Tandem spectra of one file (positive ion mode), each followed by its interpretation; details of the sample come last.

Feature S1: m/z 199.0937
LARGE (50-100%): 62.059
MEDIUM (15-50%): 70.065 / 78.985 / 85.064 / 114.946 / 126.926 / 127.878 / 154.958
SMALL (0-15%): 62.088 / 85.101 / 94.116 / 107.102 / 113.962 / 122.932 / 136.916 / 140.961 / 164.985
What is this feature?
By mass alone: 70.065 C4H8N+, 62.059 C2H8NO+. Often a marker: 70.065 (proline immonium); isomers are possible. Formula: undetermined. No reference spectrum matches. Eluted at 5.9 min.

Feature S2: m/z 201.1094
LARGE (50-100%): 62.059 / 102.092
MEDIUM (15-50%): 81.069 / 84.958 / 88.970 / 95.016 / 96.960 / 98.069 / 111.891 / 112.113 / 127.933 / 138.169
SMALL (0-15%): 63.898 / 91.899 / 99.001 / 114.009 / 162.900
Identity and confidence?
By mass alone: 62.059 C2H8NO+. Formula: undetermined. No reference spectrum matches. Eluted at 5.9 min.

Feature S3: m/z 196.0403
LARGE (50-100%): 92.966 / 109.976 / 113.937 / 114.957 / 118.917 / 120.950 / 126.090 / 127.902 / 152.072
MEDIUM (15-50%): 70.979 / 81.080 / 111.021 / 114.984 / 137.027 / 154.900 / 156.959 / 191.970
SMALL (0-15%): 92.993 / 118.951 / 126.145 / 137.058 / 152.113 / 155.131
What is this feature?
Likely inorganic or metal-containing ion. Eluted at 5.6 min.

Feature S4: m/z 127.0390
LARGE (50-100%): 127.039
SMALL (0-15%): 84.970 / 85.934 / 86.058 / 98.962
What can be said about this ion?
Best ion formula, uncertain: C6H7O3+. Eluted at 5.9 min.

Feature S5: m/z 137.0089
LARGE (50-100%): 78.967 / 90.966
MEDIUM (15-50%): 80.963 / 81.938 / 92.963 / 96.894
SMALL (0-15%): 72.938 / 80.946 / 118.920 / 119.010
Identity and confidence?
Likely formula C4H8OS2 ([M+H]+, ion C4H9OS2+). Eluted at 5.9 min.
Peak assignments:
- 78.967 CH3S2+ loss of C3H6O
- 80.946 HOS2+ loss of C4H8
- 90.966 C2H3S2+ loss of C2H6O
Candidates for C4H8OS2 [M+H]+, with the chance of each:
- [(prop-2-en-1-yloxy)-$l^{4}-disulfanyl]methane, C=CCOS(C)=S 46%
- something else 54%

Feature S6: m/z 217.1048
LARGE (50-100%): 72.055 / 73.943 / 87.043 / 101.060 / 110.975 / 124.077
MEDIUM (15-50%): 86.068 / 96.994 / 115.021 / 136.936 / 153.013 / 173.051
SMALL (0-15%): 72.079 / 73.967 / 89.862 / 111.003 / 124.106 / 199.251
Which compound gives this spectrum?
By mass alone: 87.043 C4H7O2+, 72.055 C2H6N3+. Formula: undetermined. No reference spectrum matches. Eluted at 5.8 min.

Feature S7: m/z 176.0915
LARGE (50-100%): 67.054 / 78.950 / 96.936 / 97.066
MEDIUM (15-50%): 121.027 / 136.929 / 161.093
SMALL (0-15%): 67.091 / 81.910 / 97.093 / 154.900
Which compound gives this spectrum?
Composition C7H14NO4+; not identified further. Much of the strong signal is not assigned to this ion. Eluted at 5.7 min.

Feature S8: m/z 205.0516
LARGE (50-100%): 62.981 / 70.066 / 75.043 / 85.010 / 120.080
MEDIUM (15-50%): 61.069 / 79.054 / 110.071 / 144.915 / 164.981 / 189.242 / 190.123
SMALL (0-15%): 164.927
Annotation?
By mass alone: 79.054 C6H7+, 75.043 C3H7O2+. Formula: undetermined. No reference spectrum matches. Eluted at 5.7 min.

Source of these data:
Source: Homo sapiens
Mass spectrometer: 6540 Q-TOF LC/MS
Study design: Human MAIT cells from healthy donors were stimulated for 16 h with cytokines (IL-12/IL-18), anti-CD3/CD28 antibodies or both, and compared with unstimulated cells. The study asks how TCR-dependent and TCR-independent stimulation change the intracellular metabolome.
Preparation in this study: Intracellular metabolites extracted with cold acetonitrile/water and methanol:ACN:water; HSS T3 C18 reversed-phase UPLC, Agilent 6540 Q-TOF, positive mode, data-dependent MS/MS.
Sample: material: MAIT cells (CD161+ TCR Va7.2+), intracellular extract; time: 16 h; treatment: IL-12/IL-18 plus anti-CD3/CD28
Data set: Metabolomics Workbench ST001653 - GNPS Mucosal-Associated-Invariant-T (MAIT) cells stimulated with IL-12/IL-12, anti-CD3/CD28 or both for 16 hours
